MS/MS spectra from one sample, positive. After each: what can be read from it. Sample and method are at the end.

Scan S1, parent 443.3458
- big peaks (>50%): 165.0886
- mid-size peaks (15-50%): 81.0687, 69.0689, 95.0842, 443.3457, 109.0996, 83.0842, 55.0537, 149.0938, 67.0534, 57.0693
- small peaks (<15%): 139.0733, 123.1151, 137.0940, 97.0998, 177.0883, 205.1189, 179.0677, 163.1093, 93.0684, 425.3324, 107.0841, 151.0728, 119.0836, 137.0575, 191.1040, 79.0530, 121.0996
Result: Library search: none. Formula: undetermined. Low-mass fragments fit 57.0693 C4H9+, 55.0537 C4H7+. Retention 500 s.

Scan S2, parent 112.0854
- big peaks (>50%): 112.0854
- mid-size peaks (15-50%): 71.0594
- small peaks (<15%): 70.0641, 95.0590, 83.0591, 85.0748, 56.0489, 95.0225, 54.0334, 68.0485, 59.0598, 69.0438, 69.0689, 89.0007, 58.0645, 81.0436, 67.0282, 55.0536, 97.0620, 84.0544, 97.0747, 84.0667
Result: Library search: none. Formula: undetermined. Mass differences fit NH3 to 95.0590, HCN to 85.0748. Low-mass fragments fit 59.0598 C2H7N2+, 58.0645 C3H8N+, 56.0489 C3H6N+, 54.0334 C3H4N+. Retention 537 s.

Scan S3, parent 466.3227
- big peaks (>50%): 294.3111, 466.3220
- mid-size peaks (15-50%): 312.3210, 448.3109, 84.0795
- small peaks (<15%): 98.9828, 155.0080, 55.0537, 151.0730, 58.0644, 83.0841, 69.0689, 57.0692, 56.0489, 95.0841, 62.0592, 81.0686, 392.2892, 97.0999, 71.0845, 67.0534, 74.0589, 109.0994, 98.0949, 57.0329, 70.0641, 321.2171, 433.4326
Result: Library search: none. Formula: undetermined. Mass differences fit H2O to 448.3109. Low-mass fragments fit 58.0644 C3H8N+, 57.0692 C4H9+, 56.0489 C3H6N+, 55.0537 C4H7+. Retention 495 s.

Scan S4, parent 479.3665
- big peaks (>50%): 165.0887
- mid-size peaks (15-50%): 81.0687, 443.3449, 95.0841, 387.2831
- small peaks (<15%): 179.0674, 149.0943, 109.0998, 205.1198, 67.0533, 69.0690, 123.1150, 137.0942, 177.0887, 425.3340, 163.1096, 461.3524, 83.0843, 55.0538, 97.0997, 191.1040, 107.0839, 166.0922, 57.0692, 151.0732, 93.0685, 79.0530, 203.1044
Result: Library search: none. Formula: undetermined. Mass differences fit 2 H2O to 443.3449. Low-mass fragments fit 55.0538 C4H7+. Retention 501 s.

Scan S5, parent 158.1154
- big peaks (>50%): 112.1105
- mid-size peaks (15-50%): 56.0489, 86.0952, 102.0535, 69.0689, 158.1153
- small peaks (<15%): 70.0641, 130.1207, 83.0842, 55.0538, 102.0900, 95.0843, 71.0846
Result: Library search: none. Formula: undetermined. Mass differences fit CH2O2 to 112.1105, C4H8 to 102.0535. Low-mass fragments fit 56.0489 C3H6N+. Retention 484 s.

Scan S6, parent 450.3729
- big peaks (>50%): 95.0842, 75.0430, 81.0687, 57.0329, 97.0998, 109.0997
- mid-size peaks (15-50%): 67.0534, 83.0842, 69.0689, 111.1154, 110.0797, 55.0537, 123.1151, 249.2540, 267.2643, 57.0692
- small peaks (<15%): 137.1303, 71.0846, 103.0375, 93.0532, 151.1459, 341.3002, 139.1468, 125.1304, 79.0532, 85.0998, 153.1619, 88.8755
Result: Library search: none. Formula: undetermined. Low-mass fragments fit 57.0692 C4H9+, 57.0329 C3H5O+, 55.0537 C4H7+. Retention 487 s.

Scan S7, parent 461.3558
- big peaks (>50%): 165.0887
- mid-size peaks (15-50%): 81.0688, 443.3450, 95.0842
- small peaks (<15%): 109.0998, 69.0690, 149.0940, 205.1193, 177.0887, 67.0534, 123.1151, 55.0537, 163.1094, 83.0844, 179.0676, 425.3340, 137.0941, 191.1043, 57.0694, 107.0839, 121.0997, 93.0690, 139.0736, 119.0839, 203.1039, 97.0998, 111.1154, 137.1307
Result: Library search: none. Formula: undetermined. Mass differences fit H2O to 443.3450. Low-mass fragments fit 67.0534 C5H7+, 57.0694 C4H9+, 55.0537 C4H7+. Retention 525 s.

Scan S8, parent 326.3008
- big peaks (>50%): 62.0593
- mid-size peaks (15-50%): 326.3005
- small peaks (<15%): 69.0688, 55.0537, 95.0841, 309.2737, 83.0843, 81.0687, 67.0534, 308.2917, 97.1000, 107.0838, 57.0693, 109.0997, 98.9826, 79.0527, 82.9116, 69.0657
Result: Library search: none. Formula: undetermined. Low-mass fragments fit 62.0593 C2H8NO+, 55.0537 C4H7+. Retention 502 s.

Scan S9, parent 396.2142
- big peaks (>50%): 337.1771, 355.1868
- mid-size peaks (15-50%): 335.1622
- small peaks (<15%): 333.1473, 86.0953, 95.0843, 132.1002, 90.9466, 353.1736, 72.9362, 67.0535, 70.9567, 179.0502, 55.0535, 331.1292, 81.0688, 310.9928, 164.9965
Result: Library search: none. Ranked ion formulas (unconfirmed): C17H35NO7P+ (score 0.49, explains 56%). Low-mass fragments fit 67.0535 C5H7+, 55.0535 C4H7+. Retention 492 s.

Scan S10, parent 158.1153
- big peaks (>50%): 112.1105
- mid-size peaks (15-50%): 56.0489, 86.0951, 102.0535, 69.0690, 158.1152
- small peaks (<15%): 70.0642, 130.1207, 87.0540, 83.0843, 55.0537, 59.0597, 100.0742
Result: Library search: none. Formula: undetermined. Mass differences fit CH2O2 to 112.1105, C4H8 to 102.0535. Low-mass fragments fit 56.0489 C3H6N+. Retention 539 s.

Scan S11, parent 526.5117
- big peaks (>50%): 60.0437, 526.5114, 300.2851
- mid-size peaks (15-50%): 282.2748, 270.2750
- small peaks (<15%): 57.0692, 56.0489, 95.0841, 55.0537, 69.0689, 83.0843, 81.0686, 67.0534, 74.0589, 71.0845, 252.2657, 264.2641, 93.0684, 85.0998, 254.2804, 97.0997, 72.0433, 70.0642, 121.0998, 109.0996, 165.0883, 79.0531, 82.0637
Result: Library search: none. Formula: undetermined. Low-mass fragments fit 60.0437 C2H6NO+, 57.0692 C4H9+, 56.0489 C3H6N+, 55.0537 C4H7+. Retention 532 s.

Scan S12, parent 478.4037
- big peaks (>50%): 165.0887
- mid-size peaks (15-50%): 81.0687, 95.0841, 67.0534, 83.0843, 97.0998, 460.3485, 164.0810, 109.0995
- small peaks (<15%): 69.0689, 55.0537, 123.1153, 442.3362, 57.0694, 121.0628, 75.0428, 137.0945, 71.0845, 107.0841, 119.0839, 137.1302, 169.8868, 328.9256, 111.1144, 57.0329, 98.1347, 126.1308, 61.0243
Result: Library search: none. Formula: undetermined. Low-mass fragments fit 164.0810 C8H10N3O+, 57.0694 C4H9+, 57.0329 C3H5O+, 55.0537 C4H7+. Retention 488 s.

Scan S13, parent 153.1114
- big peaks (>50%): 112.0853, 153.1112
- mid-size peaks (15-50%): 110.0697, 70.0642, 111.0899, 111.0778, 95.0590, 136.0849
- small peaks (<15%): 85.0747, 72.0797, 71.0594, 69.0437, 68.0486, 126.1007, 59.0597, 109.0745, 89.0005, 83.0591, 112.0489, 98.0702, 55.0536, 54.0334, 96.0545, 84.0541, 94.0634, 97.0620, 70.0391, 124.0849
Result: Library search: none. Formula: undetermined. Mass differences fit NH3 to 136.0849. Low-mass fragments fit 59.0597 C2H7N2+. Retention 530 s.

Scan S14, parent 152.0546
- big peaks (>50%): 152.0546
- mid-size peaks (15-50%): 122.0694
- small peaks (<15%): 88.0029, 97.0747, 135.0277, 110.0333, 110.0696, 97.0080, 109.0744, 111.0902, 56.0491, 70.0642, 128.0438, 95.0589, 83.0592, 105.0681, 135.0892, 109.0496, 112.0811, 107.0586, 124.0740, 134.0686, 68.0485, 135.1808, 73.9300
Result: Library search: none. Formula: undetermined. Mass differences fit NH3 to 135.0277, HNCO to 109.0496. Low-mass fragments fit 109.0496 C3H9O4+. Retention 529 s.

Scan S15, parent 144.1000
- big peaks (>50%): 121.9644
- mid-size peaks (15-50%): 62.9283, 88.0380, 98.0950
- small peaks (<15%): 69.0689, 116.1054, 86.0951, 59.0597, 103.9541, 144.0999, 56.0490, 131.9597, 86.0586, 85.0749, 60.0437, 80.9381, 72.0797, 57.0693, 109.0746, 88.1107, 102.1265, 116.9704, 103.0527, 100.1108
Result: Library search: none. Formula: undetermined. Mass differences fit CH2O2 to 98.0950, C4H8 to 88.0380. Retention 529 s.

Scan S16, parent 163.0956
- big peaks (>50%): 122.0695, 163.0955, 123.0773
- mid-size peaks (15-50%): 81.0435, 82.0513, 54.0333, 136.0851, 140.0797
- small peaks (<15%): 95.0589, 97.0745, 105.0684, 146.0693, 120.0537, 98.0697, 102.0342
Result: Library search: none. Formula: undetermined. Mass differences fit HCN to 136.0851. Low-mass fragments fit 54.0333 C3H4N+. Retention 536 s.

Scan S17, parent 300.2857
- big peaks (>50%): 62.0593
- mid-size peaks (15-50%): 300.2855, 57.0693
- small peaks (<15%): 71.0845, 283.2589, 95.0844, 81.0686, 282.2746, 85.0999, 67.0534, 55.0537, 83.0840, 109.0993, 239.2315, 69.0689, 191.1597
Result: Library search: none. Formula: undetermined. Low-mass fragments fit 62.0593 C2H8NO+, 57.0693 C4H9+. Retention 491 s.

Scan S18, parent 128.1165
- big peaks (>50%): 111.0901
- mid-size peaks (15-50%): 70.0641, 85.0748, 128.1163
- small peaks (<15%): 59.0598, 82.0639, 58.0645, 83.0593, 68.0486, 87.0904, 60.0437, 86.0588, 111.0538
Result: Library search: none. Formula: undetermined. Mass differences fit NH3 to 111.0901. Low-mass fragments fit 59.0598 C2H7N2+. Retention 535 s.

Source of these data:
Source: Mus musculus
Mass spectrometer: Q Exactive
Title: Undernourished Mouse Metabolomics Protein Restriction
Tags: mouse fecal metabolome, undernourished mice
